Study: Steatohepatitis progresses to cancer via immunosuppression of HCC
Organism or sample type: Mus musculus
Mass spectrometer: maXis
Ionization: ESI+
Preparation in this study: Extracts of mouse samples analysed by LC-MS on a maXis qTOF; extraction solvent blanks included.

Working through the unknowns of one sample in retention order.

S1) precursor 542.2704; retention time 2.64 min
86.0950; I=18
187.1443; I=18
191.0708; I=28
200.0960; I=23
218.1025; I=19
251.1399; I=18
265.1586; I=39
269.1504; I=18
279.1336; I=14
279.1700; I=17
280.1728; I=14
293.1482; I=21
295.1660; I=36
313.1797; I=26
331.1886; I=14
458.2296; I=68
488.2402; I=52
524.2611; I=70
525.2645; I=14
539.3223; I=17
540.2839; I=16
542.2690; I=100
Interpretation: Losses from the precursor: H2O to 524.2611, 3 H2O to 488.2402. Formula: undetermined. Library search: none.

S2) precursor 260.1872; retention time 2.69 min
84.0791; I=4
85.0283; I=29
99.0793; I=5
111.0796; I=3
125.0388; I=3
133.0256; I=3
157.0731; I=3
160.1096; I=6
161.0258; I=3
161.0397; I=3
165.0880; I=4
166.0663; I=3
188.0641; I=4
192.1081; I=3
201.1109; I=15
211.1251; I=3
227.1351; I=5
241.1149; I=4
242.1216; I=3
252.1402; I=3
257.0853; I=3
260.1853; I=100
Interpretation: Best ion formula, uncertain: C13H26NO4+.

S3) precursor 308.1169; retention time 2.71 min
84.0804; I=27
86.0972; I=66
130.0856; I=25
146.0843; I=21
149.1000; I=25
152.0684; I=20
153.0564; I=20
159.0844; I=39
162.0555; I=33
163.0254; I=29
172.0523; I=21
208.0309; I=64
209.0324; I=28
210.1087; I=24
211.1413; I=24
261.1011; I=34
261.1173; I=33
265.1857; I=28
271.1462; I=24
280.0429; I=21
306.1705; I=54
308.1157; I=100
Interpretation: Small ions: 86.0972 C5H12N+, 84.0804 C5H10N+. Formula: undetermined. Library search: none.

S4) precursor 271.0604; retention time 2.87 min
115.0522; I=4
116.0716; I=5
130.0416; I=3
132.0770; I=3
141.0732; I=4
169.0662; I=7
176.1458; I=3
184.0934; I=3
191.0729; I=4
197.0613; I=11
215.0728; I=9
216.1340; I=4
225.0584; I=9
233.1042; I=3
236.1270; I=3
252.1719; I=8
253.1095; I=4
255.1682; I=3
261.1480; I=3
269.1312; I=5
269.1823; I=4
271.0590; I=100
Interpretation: The ion is C15H11O5+.

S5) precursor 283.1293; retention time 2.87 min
82.0661; I=4 <C5H8N+>
84.0816; I=5 <C5H10N+>
95.0881; I=5
118.0656; I=4 <C8H8N+>
119.0860; I=5 <C9H11+>
121.0807; I=4
134.0965; I=89 <C9H12N+>
135.0998; I=9
171.0351; I=4
178.0875; I=19 <C10H12NO2+>
179.0936; I=5
197.1297; I=32 <C10H17N2O2+>
221.1297; I=9 <C12H17N2O2+>
222.1328; I=4
239.1401; I=100 <C12H19N2O3+>
240.1440; I=22
241.0492; I=5
264.0892; I=6
265.1444; I=5
266.8066; I=4
277.1376; I=4
281.1744; I=7
Interpretation: Best ion formula, uncertain: C13H19N2O5+.

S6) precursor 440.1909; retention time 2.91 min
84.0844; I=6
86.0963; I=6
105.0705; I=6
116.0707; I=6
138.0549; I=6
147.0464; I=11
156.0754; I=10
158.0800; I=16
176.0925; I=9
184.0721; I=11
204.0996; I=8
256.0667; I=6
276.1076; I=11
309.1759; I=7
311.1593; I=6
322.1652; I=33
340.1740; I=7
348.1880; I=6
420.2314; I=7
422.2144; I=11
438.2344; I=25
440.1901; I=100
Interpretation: Small ions: 116.0707 C5H10NO2+, 105.0705 C8H9+, 86.0963 C5H12N+. Formula: undetermined. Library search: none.

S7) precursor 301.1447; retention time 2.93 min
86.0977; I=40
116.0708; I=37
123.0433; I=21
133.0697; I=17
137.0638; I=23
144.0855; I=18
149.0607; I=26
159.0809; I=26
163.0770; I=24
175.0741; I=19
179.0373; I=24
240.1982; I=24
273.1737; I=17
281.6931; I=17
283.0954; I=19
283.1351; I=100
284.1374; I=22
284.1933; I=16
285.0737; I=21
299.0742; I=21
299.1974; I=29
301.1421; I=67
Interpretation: Losses from the precursor: H2O to 283.1351. Small ions: 116.0708 C5H10NO2+. Formula: undetermined. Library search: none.

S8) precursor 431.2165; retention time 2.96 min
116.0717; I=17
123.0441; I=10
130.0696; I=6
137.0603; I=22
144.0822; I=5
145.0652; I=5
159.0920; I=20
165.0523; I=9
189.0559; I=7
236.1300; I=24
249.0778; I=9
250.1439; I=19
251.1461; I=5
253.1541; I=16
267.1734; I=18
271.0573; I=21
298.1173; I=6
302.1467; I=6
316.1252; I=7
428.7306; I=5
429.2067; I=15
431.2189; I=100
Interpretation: Small ions: 159.0920 C10H11N2+, 116.0717 C5H10NO2+. Formula: undetermined. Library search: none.

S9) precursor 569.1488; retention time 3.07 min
137.0606; I=6 <C8H9O2+>
151.0396; I=38 <C8H7O3+>
156.0791; I=5
164.1046; I=4
167.0698; I=15 <C9H11O3+>
179.0735; I=13
181.0507; I=100 <C9H9O4+>
182.0540; I=7
187.1107; I=5
209.0824; I=9 <C11H13O4+>
213.1198; I=8
234.1469; I=4
550.1781; I=5
552.2499; I=4
566.2451; I=7
566.2853; I=8
567.1843; I=6
567.2415; I=8
567.2789; I=10
Interpretation: Ion C25H29O15+, likely [M+H]+ of C25H28O15; structure open.
Possible structures for C25H28O15 [M+H]+ (probability): 0.10 Tarenninoside A, COc1cc(C(=O)OCC2OC(OC3OC=C(C(=O)O)C4CC=C(C(=O)O)C34)C(O)C(O)C2O)cc(OC)c1O | 0.90 none of these

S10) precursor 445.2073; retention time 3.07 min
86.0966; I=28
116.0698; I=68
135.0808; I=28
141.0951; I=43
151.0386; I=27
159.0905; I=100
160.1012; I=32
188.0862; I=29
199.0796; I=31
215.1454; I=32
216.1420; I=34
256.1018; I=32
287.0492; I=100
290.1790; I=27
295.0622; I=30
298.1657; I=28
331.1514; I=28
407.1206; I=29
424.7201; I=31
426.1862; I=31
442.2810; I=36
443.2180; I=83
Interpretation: Small ions: 116.0698 C5H10NO2+, 86.0966 C5H12N+. Formula: undetermined. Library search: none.

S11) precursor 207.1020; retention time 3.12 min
79.0553; I=7 <C6H7+>
107.0467; I=6
109.1026; I=5
117.0690; I=6
128.0644; I=7
133.1024; I=5 <C10H13+>
135.0816; I=4 <C9H11O+>
137.0990; I=11
143.0838; I=9
146.0714; I=6
146.8573; I=6
147.0802; I=22 <C10H11O+>
152.0651; I=4
161.0964; I=100 <C11H13O+>
162.0535; I=5
162.1032; I=8
165.0925; I=22 <C10H13O2+>
177.1743; I=6
189.0921; I=8 <C12H13O2+>
190.0969; I=5
207.1013; I=51 <C12H15O3+ (precursor)>
Interpretation: Ion C12H15O3+, likely [M+H]+ of C12H14O3; structure open. This scan alone may not settle the call.

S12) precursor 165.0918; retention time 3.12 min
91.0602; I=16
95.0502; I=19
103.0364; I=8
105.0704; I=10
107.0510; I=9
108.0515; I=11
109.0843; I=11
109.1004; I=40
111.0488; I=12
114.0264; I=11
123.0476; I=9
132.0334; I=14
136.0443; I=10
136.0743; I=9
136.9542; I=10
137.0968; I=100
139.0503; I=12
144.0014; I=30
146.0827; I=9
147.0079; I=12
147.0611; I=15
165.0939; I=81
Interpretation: Losses from the precursor: CO to 137.0968, C2H4O2 to 105.0704. Small ions: 137.0968 C9H13O+, 105.0704 C8H9+, 95.0502 C6H7O+. Formula candidates: C10H13O2+ (score 0.32, explains 30%). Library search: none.

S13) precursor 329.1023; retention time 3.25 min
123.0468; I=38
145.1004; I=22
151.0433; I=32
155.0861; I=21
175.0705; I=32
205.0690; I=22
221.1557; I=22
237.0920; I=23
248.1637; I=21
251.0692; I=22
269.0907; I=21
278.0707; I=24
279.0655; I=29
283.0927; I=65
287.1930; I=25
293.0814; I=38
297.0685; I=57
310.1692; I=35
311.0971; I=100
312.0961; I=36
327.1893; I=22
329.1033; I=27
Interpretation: Ion C18H17O6+, likely [M+H]+ of C18H16O6; structure open. Some main peaks are unassigned, so the spectrum may be mixed.

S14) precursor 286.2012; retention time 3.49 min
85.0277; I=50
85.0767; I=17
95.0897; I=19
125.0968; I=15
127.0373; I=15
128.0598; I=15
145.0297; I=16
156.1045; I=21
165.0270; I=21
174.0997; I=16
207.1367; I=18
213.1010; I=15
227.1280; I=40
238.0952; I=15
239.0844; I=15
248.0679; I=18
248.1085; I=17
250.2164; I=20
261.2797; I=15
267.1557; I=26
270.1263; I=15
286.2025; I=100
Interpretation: Best ion formula, uncertain: C15H28NO4+.

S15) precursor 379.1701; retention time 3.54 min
124.0781; I=6
140.0710; I=7 <C7H10NO2+>
173.0887; I=9
173.1331; I=7 <C13H17+>
174.0916; I=12 <C11H12NO+>
187.1119; I=7 <C13H15O+>
201.1144; I=8
202.1243; I=100 <C13H16NO+>
203.1256; I=10
205.1072; I=6
216.1363; I=14
217.1468; I=27 <C14H19NO+•>
219.0454; I=6 <C7H11N2O4S+>
245.0383; I=6
286.1246; I=7
323.2543; I=8
359.1801; I=7
377.1111; I=8
377.1741; I=6
377.2062; I=9
377.2478; I=10
379.1699; I=20 <C19H27N2O4S+ (precursor)>
Interpretation: Best ion formula, uncertain: C19H27N2O4S+.

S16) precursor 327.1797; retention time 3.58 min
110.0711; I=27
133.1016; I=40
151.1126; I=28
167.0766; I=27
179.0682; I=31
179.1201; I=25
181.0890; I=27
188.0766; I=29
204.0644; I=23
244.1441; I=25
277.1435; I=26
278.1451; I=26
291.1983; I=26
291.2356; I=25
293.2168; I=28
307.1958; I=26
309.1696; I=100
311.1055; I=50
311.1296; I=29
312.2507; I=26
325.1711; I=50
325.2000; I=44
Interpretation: Best ion formula, uncertain: C17H27O6+. This scan alone may not settle the call. Some main peaks are unassigned, so the spectrum may be mixed.

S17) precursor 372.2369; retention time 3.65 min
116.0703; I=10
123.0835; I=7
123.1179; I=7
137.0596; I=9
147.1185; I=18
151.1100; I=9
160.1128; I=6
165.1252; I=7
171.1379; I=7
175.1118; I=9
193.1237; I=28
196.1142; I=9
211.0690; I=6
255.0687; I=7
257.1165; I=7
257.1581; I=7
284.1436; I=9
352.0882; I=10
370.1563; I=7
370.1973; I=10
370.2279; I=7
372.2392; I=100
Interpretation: Small ions: 160.1128 C11H14N+, 123.1179 C9H15+, 116.0703 C5H10NO2+. Formula: undetermined. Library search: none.

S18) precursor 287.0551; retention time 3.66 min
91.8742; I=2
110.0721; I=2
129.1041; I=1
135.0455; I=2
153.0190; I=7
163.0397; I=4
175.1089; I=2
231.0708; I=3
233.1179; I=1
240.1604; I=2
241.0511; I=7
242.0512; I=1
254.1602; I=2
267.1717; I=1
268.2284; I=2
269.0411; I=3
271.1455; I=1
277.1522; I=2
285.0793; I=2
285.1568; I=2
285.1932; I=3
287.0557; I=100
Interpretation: Losses from the precursor: CH2O2 to 241.0511. Formula candidates: C15H11O6+ (score 0.71, explains 29%). Top candidate: [M+H]+ of C15H10O6. If C15H11O6+: main product ions: 241.0511 C14H9O4+, 163.0397 C9H7O3+, 153.0190 C7H5O4+. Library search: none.

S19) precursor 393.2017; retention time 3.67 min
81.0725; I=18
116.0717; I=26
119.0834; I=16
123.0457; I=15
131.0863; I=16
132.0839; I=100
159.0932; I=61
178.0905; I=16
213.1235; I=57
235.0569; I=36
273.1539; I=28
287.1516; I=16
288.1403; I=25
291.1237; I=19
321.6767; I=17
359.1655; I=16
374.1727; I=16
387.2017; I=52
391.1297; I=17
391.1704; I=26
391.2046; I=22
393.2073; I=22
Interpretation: Small ions: 131.0863 C10H11+, 116.0717 C5H10NO2+. Formula: undetermined. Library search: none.

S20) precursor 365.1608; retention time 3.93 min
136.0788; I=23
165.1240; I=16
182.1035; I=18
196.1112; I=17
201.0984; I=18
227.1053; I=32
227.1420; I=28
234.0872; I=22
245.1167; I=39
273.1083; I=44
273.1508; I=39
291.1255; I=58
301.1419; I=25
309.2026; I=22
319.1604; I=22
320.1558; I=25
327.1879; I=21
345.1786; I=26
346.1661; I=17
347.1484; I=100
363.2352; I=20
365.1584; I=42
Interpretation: Best ion formula, uncertain: C19H25O7+. This scan alone may not settle the call.

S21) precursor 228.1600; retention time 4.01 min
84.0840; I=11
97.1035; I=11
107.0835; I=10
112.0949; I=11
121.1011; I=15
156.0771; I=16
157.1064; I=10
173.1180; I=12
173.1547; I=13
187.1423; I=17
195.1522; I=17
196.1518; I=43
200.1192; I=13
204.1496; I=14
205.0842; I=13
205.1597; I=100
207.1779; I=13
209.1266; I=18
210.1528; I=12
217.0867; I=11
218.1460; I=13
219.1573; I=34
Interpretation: Best ion formula, uncertain: C12H22NO3+. Some main peaks are unassigned, so the spectrum may be mixed.

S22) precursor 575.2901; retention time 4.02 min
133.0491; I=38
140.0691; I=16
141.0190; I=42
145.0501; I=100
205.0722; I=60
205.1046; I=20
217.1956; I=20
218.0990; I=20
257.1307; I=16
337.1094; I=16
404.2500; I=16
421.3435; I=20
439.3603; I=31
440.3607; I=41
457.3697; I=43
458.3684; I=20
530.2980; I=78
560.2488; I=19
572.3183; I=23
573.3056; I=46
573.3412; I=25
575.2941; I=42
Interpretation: Best ion formula, uncertain: C28H47O10S+. This scan alone may not settle the call.
